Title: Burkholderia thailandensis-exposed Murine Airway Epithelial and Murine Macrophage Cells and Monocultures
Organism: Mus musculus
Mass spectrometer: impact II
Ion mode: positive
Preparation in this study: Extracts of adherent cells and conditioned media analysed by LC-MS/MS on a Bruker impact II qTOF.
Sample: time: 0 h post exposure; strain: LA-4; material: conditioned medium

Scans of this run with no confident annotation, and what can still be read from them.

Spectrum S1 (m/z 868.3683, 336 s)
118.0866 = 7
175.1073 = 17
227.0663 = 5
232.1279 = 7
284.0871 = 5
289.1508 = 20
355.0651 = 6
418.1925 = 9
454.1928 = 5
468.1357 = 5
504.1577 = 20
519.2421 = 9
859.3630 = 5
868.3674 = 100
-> Small ions: 118.0866 C5H12NO2+.

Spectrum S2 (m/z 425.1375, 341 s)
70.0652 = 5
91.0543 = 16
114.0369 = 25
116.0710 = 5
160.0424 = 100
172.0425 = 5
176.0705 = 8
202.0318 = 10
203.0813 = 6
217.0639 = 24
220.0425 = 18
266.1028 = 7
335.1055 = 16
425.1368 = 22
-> Tentatively Furbucillin, CC(C)CC(OC(=O)c1ccco1)C(=O)NC1C(=O)N2C1SC(C)(C)C2C(=O)O or a related isomer (C19H24N2O7S, [M+H]+). This scan alone may not settle the call.
Chance of each structure for C19H24N2O7S [M+H]+: Furbucillin, CC(C)CC(OC(=O)c1ccco1)C(=O)NC1C(=O)N2C1SC(C)(C)C2C(=O)O: 0.64; not listed: 0.36

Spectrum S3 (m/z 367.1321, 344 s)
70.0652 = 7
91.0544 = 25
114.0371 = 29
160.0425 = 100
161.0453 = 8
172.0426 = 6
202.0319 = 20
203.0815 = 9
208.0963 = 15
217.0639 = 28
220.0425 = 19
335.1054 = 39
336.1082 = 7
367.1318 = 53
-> [M+H]+ of C17H22N2O5S; best candidate, uncertain: COC(=O)C(NC(=O)Cc1ccccc1)C1NC(C(=O)O)C(C)(C)S1. Likely class: Carboxylic acids and derivatives.
Chance of each structure for C17H22N2O5S [M+H]+: COC(=O)C(NC(=O)Cc1ccccc1)C1NC(C(=O)O)C(C)(C)S1: 0.70; not listed: 0.30

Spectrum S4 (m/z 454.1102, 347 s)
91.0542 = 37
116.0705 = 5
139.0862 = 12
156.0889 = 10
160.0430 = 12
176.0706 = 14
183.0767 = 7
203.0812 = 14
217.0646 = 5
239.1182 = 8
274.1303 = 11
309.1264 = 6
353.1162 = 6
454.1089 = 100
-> Small ions: 116.0705 C5H10NO2+, 91.0542 C7H7+. Commonly read as 91.0542 (benzyl or tropylium), though other structures fit.

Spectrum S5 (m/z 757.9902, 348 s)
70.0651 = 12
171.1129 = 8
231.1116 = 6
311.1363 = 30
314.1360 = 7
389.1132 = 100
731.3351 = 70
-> Small ions: 171.1129 C8H15N2O2+, 70.0651 C4H8N+.

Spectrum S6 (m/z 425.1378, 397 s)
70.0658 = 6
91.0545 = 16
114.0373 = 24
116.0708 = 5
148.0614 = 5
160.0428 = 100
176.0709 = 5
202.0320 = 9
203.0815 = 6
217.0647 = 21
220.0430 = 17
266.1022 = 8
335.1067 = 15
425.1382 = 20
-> Tentatively Furbucillin, CC(C)CC(OC(=O)c1ccco1)C(=O)NC1C(=O)N2C1SC(C)(C)C2C(=O)O or a related isomer (C19H24N2O7S, [M+H]+). This scan alone may not settle the call.
Chance of each structure for C19H24N2O7S [M+H]+: Furbucillin, CC(C)CC(OC(=O)c1ccco1)C(=O)NC1C(=O)N2C1SC(C)(C)C2C(=O)O: 0.64; not listed: 0.36

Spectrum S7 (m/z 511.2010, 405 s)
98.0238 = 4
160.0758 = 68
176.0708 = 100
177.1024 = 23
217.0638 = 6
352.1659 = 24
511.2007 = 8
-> Ranked ion formulas (unconfirmed): C26H31N4O5S+ (score 0.35, explains 100%).

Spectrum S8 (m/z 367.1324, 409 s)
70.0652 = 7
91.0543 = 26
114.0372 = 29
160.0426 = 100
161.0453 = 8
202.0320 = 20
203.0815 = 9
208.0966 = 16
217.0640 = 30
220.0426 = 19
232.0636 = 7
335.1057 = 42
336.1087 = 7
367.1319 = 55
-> [M+H]+ of C17H22N2O5S; best candidate, uncertain: COC(=O)C(NC(=O)Cc1ccccc1)C1NC(C(=O)O)C(C)(C)S1.
Chance of each structure for C17H22N2O5S [M+H]+: COC(=O)C(NC(=O)Cc1ccccc1)C1NC(C(=O)O)C(C)(C)S1: 0.70; not listed: 0.30

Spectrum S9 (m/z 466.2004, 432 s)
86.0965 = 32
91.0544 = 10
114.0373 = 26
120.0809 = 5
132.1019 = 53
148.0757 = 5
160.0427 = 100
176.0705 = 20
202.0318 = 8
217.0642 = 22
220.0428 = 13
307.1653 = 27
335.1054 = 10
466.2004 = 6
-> C22H32N3O6S+; most likely C22H31N3O6S as [M+H]+. No structure assigned. Likely class: Carboxylic acids and derivatives.
Chance of each structure for C22H31N3O6S [M+H]+: CC(C)CC(NC(=O)C(NC(=O)Cc1ccccc1)C1NC(C(=O)O)C(C)(C)S1)C(=O)O (in silico): 0.11; CC1(C)SC(C(NC(=O)Cc2ccccc2)C(=O)NCCCCCC(=O)O)NC1C(=O)O: 0.04; CCC(C)C(NC(=O)C(NC(=O)Cc1ccccc1)C1NC(C(=O)O)C(C)(C)S1)C(=O)O (in silico): 0.03; not listed: 0.82

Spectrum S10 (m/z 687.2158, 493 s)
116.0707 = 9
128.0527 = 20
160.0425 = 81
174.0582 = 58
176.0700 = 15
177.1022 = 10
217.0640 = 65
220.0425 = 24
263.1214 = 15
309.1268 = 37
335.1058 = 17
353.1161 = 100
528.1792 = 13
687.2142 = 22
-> Tentatively CC1(C)SC(C(NC(=O)Cc2ccccc2)C(=O)N2C(C(NC(=O)Cc3ccccc3)C(=O)O)SC(C)(C)C2C(=O)O)NC1C(=O)O or a related isomer (C32H38N4O9S2, [M+H]+).
Chance of each structure for C32H38N4O9S2 [M+H]+: CC1(C)SC(C(NC(=O)Cc2ccccc2)C(=O)N2C(C(NC(=O)Cc3ccccc3)C(=O)O)SC(C)(C)C2C(=O)O)NC1C(=O)O: 0.50; not listed: 0.50

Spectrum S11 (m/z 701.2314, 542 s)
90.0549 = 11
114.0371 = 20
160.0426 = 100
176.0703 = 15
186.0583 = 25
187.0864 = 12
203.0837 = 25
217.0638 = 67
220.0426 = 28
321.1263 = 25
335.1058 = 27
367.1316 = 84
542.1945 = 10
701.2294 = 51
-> Ion formula probably C33H41N4O9S2+.

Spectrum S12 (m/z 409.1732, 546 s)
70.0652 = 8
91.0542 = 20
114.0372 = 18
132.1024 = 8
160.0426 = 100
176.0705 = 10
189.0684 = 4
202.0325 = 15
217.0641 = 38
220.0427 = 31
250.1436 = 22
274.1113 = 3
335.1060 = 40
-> Small ions: 132.1024 C6H14NO2+, 91.0542 C7H7+, 70.0652 C4H8N+. Commonly read as 91.0542 (benzyl or tropylium), though other structures fit.

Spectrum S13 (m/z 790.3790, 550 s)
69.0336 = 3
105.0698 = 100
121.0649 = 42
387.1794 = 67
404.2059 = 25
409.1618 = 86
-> Ion formula probably C44H56NO12+. Another ion of the same compound would help confirm this.

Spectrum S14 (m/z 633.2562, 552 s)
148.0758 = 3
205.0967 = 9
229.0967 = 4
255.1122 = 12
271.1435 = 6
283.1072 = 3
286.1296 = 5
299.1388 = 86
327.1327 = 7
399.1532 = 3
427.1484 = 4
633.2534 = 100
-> Ion formula probably C33H37N4O9+.

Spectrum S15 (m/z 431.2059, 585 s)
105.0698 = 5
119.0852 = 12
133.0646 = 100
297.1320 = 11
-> Ion formula probably C24H31O7+.
